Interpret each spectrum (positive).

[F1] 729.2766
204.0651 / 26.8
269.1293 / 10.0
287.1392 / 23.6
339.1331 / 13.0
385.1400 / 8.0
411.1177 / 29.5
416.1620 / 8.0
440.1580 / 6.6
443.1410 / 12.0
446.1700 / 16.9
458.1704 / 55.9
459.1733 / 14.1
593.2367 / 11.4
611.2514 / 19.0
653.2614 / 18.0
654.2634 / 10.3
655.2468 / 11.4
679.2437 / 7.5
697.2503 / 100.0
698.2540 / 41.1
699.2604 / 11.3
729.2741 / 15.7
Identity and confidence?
Likely Sao-PxB, C=CC1=C(C)C(=Cc2[nH]c(C3c4[nH]c(Cc5[nH]c(C=O)c(C)c5CCOC(=O)CC(=O)O)c(C)c4C(=O)C3C(=O)OC)c(CCC(=O)O)c2C)NC1=O (C38H40N4O11, [M+H]+). Class: Tetrapyrroles and derivatives. Elutes at 5.6 min.
Peak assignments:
- m/z 204.0651 C11H10NO3+
- m/z 269.1293 C16H17N2O2+
- m/z 287.1392 C16H19N2O3+ (*c1[nH]c(C=C2NC(=O)C(C=C)=C2C)c(C)c1CCC(=O)O)
- m/z 339.1331 C19H19N2O4+
- m/z 385.1400 C20H21N2O6+
- m/z 411.1177 C21H19N2O7+
- m/z 443.1410 C17H23N4O10+
- m/z 446.1700 C25H24N3O5+
- m/z 458.1704 C26H24N3O5+
- m/z 653.2614 C36H37N4O8+ (loss of C2H4O3)
- m/z 697.2503 C37H37N4O10+ (loss of CH4O)
- m/z 729.2741 C38H41N4O11+ (precursor)
Structure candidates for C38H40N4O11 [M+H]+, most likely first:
- Sao-PxB, C=CC1=C(C)C(=Cc2[nH]c(C3c4[nH]c(Cc5[nH]c(C=O)c(C)c5CCOC(=O)CC(=O)O)c(C)c4C(=O)C3C(=O)OC)c(CCC(=O)O)c2C)NC1=O: 0.75
- something else: 0.25

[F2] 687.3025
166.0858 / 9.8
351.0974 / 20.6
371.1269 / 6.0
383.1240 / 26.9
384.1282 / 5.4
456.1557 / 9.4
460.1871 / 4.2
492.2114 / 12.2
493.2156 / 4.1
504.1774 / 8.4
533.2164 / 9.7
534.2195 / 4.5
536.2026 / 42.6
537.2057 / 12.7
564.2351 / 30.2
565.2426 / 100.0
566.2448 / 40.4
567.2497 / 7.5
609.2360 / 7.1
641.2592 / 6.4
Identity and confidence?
Ion C37H43N4O9+, likely [M+H]+ of C37H42N4O9; structure open. Class: Tetrapyrroles and derivatives. Elutes at 5.6 min.
Peak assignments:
- m/z 166.0858 C9H12NO2+
- m/z 351.0974 C19H15N2O5+
- m/z 371.1269 C24H19O4+
- m/z 383.1240 C20H19N2O6+
- m/z 456.1557 C26H22N3O5+
- m/z 460.1871 C26H26N3O5+
- m/z 492.2114 C27H30N3O6+
- m/z 504.1774 C27H26N3O7+
- m/z 533.2164 C31H33O8+
- m/z 536.2026 C28H30N3O8+
- m/z 564.2351 C30H34N3O8+
- m/z 641.2592 C35H37N4O8+ (loss of C2H6O)

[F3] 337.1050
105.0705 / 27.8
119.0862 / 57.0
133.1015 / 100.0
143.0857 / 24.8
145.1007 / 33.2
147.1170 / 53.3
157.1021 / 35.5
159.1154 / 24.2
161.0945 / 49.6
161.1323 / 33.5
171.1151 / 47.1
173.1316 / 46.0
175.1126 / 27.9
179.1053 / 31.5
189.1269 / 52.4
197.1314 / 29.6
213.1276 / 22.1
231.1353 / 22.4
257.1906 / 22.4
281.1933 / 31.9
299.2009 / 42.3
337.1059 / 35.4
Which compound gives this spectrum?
Best ion formula, uncertain: C18H18NaO5+. This ion alone may not settle the call. Elutes at 5.7 min.

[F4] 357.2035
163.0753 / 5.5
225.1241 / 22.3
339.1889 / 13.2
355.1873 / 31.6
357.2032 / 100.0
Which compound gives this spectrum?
The ion is C20H30NaO4+. Elutes at 5.7 min.

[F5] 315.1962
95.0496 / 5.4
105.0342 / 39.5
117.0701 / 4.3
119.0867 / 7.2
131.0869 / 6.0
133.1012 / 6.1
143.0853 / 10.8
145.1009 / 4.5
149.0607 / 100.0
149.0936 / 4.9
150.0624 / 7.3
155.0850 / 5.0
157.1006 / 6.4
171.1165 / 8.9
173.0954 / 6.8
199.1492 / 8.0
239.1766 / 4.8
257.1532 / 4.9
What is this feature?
Best ion formula, uncertain: C20H27O3+. Elutes at 5.8 min.
Peak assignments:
- m/z 95.0496 C6H7O+
- m/z 105.0342 C7H5O+
- m/z 117.0701 C9H9+
- m/z 133.1012 C10H13+
- m/z 143.0853 C11H11+
- m/z 145.1009 C11H13+
- m/z 149.0607 C9H9O2+
- m/z 155.0850 C12H11+
- m/z 157.1006 C12H13+
- m/z 171.1165 C13H15+
- m/z 173.0954 C12H13O+
- m/z 257.1532 C17H21O2+ (loss of C3H6O)
Structure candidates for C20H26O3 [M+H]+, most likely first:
- Estradiol acetate, CC(=O)Oc1ccc2c(c1)CCC1C2CCC2(C)C(O)CCC12: 0.25
- something else: 0.75

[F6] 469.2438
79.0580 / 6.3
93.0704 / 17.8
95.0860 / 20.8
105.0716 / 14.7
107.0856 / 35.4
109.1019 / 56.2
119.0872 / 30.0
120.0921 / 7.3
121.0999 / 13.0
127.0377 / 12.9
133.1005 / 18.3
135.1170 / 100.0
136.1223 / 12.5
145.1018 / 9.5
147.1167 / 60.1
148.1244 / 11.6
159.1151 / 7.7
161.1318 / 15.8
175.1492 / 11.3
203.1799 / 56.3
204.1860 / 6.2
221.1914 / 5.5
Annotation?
Best ion formula, uncertain: C24H37O9+. Elutes at 6.1 min.
Peak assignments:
- m/z 93.0704 C7H9+
- m/z 95.0860 C7H11+
- m/z 107.0856 C8H11+
- m/z 109.1019 C8H13+
- m/z 133.1005 C10H13+
- m/z 135.1170 C10H15+
- m/z 145.1018 C11H13+
- m/z 147.1167 C11H15+
- m/z 148.1244 C11H16+•
- m/z 161.1318 C12H17+
- m/z 203.1799 C15H23+

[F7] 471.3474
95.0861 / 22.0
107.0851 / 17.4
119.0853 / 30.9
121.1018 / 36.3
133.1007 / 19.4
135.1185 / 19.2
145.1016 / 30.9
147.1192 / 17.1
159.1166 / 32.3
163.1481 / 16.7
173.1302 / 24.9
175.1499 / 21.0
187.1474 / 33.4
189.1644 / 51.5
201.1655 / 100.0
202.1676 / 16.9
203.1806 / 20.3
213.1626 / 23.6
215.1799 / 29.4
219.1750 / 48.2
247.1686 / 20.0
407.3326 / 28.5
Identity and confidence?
Ion C30H47O4+, likely [M+H]+ of C30H46O4; structure open. Class: Prenol lipids. Elutes at 6.4 min.
Peak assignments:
- m/z 95.0861 C7H11+
- m/z 107.0851 C8H11+
- m/z 119.0853 C9H11+
- m/z 121.1018 C9H13+
- m/z 133.1007 C10H13+
- m/z 145.1016 C11H13+
- m/z 159.1166 C12H15+
- m/z 163.1481 C12H19+
- m/z 187.1474 C14H19+
- m/z 189.1644 C14H21+
- m/z 215.1799 C16H23+
- m/z 219.1750 C15H23O+
- m/z 247.1686 C16H23O2+
Structure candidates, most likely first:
- CC1(C)CCC2(C(=O)O)CCC3(C)C(=CCC4C5(C)CCC(=O)C(C)(CO)C5CCC43C)C2C1 as [M+H]+: 0.06
- C=C(C)C1CCC2(C(=O)O)CCC3(C)C(CCC4C5(C)CCC(=O)C(C)(C)C5C(O)CC43C)C12 as [M+H]+: 0.06
- Asiatic Acid, CC1CCC2(C(=O)O)CCC3(C)C(=CCC4C5(C)CC(O)C(O)C(C)(CO)C5CCC43C)C2C1C as [M+H-H2O]+: 0.03
- something else: 0.85

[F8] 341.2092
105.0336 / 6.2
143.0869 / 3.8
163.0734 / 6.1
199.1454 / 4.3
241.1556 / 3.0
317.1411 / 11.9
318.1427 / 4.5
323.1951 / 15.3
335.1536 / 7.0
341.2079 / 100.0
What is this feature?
The ion is C20H30NaO3+. This ion alone may not settle the call. Elutes at 6.5 min.

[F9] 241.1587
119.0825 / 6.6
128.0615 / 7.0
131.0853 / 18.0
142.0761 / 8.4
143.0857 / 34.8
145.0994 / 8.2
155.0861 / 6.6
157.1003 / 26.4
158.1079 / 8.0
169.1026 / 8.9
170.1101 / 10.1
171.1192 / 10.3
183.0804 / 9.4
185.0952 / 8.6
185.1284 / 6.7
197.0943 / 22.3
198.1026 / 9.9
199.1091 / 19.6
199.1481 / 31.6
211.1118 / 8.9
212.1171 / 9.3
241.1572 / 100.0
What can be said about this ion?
Precursor loses C2H2O to 199.1481, C4H8 to 185.0952. Small ions: 155.0861 C12H11+, 143.0857 C11H11+, 131.0853 C10H11+. Elutes at 6.5 min.

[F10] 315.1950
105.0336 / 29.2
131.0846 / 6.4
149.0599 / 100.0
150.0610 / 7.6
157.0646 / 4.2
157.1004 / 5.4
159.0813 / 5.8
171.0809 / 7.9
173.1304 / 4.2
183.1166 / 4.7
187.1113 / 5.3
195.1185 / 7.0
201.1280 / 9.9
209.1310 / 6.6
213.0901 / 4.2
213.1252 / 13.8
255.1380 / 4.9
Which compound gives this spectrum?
Best ion formula, uncertain: C20H27O3+. Elutes at 6.6 min.
Peak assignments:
- m/z 105.0336 C7H5O+
- m/z 131.0846 C10H11+
- m/z 149.0599 C9H9O2+
- m/z 157.0646 C11H9O+
- m/z 157.1004 C12H13+
- m/z 159.0813 C11H11O+
- m/z 171.0809 C12H11O+
- m/z 183.1166 C14H15+
- m/z 187.1113 C13H15O+
- m/z 201.1280 C14H17O+
- m/z 213.0901 C14H13O2+
- m/z 255.1380 C17H19O2+ (loss of C3H8O)
Structure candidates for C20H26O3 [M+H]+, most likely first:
- Estradiol acetate, CC(=O)Oc1ccc2c(c1)CCC1C2CCC2(C)C(O)CCC12: 0.10
- COc1cc2c(ccc1=O)C1CCC3(C)C(O)CCC3C1CC2: 0.05
- COc1cc2c(ccc1=O)CCC1C2CCC2(C)C(O)CCC12: 0.03
- something else: 0.82

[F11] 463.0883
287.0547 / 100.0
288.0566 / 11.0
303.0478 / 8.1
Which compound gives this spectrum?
The ion is C21H19O12+. Class: Flavonoids. Elutes at 9.4 min.
Peak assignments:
- m/z 287.0547 C15H11O6+
Structure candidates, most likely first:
- O=C(O)C1OC(Oc2cc3c(O)cc(O)cc3[o+]c2-c2ccc(O)c(O)c2)C(O)C(O)C1O as [M]+: 0.05
- O=C(O)C1OC(Oc2cc(O)c3cc(O)c(-c4ccc(O)c(O)c4)[o+]c3c2)C(O)C(O)C1O as [M]+: 0.05
- Luteolin 7-glucuronide, O=C(O)C1OC(Oc2cc(O)c3c(=O)cc(-c4ccc(O)c(O)c4)oc3c2)C(O)C(O)C1O as [M+H]+: 0.04
- something else: 0.86

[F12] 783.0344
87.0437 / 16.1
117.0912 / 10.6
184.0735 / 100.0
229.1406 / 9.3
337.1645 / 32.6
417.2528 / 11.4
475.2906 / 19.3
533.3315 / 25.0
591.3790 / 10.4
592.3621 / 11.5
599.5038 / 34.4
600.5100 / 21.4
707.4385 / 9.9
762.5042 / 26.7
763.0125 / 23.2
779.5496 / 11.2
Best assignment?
Small ions: 117.0912 C6H13O2+, 87.0437 C4H7O2+. Elutes at 10.5 min.

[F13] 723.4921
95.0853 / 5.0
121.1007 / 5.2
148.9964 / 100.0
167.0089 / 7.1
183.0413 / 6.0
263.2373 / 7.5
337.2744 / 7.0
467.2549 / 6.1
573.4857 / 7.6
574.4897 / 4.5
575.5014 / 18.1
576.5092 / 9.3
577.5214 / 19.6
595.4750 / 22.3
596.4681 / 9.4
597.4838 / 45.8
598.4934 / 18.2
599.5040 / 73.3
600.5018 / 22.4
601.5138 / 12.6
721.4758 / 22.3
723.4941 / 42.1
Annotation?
The ion is C39H73NaO8P+. Elutes at 10.9 min.

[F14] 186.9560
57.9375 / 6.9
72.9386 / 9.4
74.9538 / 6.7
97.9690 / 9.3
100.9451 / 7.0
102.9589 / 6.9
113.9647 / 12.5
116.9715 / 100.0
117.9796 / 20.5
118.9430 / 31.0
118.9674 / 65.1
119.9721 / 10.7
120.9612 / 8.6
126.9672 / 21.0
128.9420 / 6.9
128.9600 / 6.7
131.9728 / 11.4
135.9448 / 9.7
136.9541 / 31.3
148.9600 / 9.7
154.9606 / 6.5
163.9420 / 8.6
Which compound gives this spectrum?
Reads as inorganic or metal-containing ion. Elutes at 13.4 min.

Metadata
Source given for the study: food metagenome
MS platform: maXis
Sample: food category: food_source_plant; method: C18 reverse phase UHPLC, ESI positive, Bruker maXis impact HD; extract: ethanol-water (19:1); material: Sage; setting: solid material, frozen
Dataset: GFOP - Food - Beverage - Data set 1
MassIVE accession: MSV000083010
